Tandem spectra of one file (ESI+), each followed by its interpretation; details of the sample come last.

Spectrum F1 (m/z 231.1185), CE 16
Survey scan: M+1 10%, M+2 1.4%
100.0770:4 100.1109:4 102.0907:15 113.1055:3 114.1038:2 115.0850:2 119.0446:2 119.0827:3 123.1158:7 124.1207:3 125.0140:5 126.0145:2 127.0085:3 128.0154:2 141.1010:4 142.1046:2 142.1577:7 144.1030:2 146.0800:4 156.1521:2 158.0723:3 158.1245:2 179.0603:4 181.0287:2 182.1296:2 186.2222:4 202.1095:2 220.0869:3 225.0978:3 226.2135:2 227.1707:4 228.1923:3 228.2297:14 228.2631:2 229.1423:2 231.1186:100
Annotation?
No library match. No formula scored well. Fragments with one fitting formula: 115.0850 C5H11N2O+, 113.1055 C6H13N2+, 100.1109 C6H14N+. Elutes at 1.2 min.

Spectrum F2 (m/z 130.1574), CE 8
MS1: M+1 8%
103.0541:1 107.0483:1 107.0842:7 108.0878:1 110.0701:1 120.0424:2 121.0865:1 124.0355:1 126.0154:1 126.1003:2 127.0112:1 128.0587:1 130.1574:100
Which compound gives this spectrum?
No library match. No formula scored well. Elutes at 1.1 min.

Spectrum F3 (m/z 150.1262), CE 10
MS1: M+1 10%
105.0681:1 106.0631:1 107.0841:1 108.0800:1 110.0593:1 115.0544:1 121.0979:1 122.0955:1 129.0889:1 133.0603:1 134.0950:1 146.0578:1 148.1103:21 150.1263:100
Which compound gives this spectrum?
Ion formula C10H16N+; adduct and structure open. Elutes at 1.1 min.

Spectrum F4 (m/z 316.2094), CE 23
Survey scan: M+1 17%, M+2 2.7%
100.0735:3 102.0901:100[C5H12NO+] 103.0923:3 106.0859:4 109.0733:4 111.0893:3 113.1064:3 115.0372:12[C5H7O3+] 116.1029:3 123.1150:21[C9H15+] 125.0924:3 127.1077:3 128.1049:5 133.0486:4 141.1008:3 152.9632:4 159.0634:8[C7H11O4+] 176.0907:3 179.0838:11 188.0447:3 216.1207:20[C10H18NO4+] 217.1232:3 221.0205:4 223.9725:3 252.1242:3 256.2586:7 261.0993:3 265.1168:3 270.2741:3 296.3335:4 307.1639:3 308.1624:4 311.2129:3 312.2162:3 314.2431:3 316.2100:10[precursor]
Annotation?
Tentative composition C16H30NO5+. Elutes at 1.3 min.
Possible structures for C16H29NO5 [M+H]+ (probability): 0.48 COC(=O)CCC(=O)OCCN1C(C)(C)CC(O)CC1(C)C | 0.06 C=C(CC(=O)OC)OOCCN1C(C)(C)CC(O)CC1(C)C | 0.46 none of these

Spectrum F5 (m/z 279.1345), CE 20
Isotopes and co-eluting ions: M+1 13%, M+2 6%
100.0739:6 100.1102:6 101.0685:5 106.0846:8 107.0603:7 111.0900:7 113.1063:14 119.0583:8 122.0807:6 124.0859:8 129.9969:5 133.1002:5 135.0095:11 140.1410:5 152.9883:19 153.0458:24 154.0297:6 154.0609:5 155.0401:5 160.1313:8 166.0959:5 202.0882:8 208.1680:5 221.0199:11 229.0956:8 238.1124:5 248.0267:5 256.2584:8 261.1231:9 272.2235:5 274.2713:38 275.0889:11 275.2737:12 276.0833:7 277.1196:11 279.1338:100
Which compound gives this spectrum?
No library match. No formula scored well. Losses from the precursor: H2O to 261.1231. Fragments with one fitting formula: 133.1002 C10H13+, 113.1063 C6H13N2+, 111.0900 C6H11N2+, 106.0846 C4H12NO2+. Elutes at 0.8 min.

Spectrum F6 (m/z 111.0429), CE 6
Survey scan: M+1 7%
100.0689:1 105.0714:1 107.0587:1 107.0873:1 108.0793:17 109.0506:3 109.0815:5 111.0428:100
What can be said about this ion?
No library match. No formula scored well. Elutes at 0.7 min.

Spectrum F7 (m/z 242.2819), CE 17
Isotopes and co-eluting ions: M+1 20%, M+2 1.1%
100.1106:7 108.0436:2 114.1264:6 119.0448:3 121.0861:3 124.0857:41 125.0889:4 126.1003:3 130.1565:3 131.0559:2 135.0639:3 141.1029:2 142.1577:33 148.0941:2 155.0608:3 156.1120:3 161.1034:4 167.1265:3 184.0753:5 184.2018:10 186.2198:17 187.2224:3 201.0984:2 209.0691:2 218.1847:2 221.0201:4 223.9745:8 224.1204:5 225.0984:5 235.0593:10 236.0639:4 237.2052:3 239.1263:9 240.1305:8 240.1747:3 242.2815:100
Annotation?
Tentative composition C16H36N+. Elutes at 0.8 min.

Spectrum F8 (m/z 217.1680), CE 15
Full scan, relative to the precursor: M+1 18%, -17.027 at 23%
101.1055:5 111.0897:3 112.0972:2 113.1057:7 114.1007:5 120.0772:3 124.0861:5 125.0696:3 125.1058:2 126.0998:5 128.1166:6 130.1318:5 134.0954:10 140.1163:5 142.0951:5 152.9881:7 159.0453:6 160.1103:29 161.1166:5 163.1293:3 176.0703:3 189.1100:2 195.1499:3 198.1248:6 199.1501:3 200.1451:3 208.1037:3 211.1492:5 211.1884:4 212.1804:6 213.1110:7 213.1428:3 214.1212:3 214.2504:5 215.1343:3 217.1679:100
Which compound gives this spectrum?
Tentative composition C14H21N2+. Elutes at 0.7 min.

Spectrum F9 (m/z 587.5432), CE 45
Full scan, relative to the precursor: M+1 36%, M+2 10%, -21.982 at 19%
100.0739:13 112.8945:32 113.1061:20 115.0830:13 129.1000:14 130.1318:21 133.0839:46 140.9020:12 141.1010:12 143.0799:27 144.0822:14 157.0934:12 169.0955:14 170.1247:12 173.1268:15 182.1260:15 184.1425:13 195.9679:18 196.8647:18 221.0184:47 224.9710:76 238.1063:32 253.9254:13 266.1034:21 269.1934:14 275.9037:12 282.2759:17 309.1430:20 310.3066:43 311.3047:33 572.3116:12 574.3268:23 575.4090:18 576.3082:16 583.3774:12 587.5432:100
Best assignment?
Ion formula C36H72N2NaO2+; adduct and structure open. This ion alone may not settle the call. Much of the strong signal is not assigned to this ion. Elutes at 0.7 min.

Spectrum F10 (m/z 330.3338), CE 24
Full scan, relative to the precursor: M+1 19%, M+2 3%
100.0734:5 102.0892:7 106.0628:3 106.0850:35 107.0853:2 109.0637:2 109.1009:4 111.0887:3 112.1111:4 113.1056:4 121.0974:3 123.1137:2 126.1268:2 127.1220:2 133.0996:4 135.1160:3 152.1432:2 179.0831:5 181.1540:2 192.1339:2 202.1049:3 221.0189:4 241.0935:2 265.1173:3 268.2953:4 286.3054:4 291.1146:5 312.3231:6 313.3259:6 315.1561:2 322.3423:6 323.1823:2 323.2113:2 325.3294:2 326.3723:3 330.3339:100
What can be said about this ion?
Tentative composition C20H44NO2+. Elutes at 1.2 min.

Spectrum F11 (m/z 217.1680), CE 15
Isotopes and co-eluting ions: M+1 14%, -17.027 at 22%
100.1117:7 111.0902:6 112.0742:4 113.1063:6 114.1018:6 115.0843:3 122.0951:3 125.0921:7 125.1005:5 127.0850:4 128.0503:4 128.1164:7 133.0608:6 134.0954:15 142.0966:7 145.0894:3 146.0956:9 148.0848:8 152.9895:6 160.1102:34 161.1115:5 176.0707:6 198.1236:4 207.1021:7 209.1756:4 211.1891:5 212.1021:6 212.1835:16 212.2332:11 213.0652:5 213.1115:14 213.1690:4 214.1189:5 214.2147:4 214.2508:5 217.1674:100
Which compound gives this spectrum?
Tentative composition C14H21N2+. Elutes at 0.9 min.

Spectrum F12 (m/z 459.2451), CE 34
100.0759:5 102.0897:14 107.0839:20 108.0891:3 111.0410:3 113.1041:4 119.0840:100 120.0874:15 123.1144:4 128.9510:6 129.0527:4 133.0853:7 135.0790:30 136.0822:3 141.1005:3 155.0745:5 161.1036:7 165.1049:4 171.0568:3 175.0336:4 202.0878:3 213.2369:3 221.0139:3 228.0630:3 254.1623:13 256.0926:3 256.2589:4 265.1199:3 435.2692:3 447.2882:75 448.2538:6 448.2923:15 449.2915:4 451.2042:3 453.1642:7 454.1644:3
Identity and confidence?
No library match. No formula scored well. Fragments with one fitting formula: 133.0853 C6H13O3+, 119.0840 C9H11+, 107.0839 C8H11+. Elutes at 1.2 min.

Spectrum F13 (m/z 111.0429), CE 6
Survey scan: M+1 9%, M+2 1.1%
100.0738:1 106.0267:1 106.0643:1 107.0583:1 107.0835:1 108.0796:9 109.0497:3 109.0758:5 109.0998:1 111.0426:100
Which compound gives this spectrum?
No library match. No formula scored well. Elutes at 0.9 min.

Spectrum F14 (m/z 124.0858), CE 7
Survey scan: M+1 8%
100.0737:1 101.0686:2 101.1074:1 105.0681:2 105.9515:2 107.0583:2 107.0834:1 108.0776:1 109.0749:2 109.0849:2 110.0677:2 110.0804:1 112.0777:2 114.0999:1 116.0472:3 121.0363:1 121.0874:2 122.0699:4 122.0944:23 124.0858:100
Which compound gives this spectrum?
Ion formula C6H10N3+; adduct and structure open. This ion alone may not settle the call. Elutes at 0.9 min.

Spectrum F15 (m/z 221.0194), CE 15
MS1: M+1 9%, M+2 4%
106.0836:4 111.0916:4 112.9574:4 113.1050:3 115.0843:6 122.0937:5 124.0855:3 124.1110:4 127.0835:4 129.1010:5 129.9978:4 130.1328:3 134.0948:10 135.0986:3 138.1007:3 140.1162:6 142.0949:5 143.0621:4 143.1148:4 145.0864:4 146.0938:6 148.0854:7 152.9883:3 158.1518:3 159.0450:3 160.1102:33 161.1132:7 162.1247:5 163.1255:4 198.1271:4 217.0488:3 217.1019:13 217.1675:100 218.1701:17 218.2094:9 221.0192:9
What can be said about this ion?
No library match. No formula scored well. Elutes at 0.7 min.

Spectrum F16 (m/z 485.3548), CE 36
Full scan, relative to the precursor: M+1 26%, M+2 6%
100.0736:1 102.0906:100[C5H12NO+] 103.0747:2 103.0930:7 107.0836:3 111.0987:2 113.1063:2 119.0836:12[C9H11+] 123.1159:12[C9H15+] 124.1175:2 128.1050:5[C7H14NO+] 133.0832:3 133.0995:2 135.0773:3 140.0935:1 141.0444:1 162.0736:3 164.1146:2 184.1669:15 185.1711:1 202.1041:3 211.2011:2 221.0185:2 238.1073:3 239.1778:2 251.1229:1 256.2605:2 283.2668:1 302.1937:4 350.2255:1 437.1889:5 476.2563:2 477.2740:1 481.2595:4 482.2599:1 485.3507:4[precursor]
Annotation?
[M+H]+ of C26H48N2O6; a weak lead is CC1(C)CC(OC(=O)CCC(=O)OC2CC(C)(C)N(CCO)C(C)(C)C2)CC(C)(C)N1CCO or something close to it. Elutes at 1.2 min.
Possible structures for C26H48N2O6 [M+H]+ (probability): 0.40 CC1(C)CC(OC(=O)CCC(=O)OC2CC(C)(C)N(CCO)C(C)(C)C2)CC(C)(C)N1CCO | 0.04 CCON1C(C)(C)CC(OC(=O)CCC(=O)OC2CC(C)(C)N(OCC)C(C)(C)C2)CC1(C)C | 0.56 none of these

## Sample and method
Sample origin: Homo sapiens
Acquired on: Agilent 6550 QTOF
Material: follicular fluid
Clinical group: unexplained infertility
Method: HILIC positive mode
Sample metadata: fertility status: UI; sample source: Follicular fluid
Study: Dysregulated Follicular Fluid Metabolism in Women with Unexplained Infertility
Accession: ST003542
